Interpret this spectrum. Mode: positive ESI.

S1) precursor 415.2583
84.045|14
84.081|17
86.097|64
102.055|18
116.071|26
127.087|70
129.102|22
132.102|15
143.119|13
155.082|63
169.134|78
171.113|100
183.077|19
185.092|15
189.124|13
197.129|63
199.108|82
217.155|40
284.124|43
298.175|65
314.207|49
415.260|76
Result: Low-mass fragments fit 171.113 C8H15N2O2+, 169.134 C9H17N2O+, 155.082 C7H11N2O2+, 132.102 C6H14NO2+, 129.102 C6H13N2O+, 127.087 C6H11N2O+, 116.071 C5H10NO2+, 102.055 C4H8NO2+, 86.097 C5H12N+, 84.081 C5H10N+, 84.045 C4H6NO+. Often a marker: 86.097 (leucine or isoleucine immonium), 84.081 (lysine or pipecolate immonium); isomers are possible. Formula candidates: C24H35N2O4+ 0.15. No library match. Eluted at 1.8 min.

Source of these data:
Organisms in the study include: Pseudomonas, Bacillus
Mass spectrometer: Q Exactive
Study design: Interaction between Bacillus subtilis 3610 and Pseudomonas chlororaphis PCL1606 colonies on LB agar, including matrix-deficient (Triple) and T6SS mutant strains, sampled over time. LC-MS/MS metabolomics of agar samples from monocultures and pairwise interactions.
This injection: time: 96 h; medium: LB agar
Data set: Pseud Bac timecourse 2
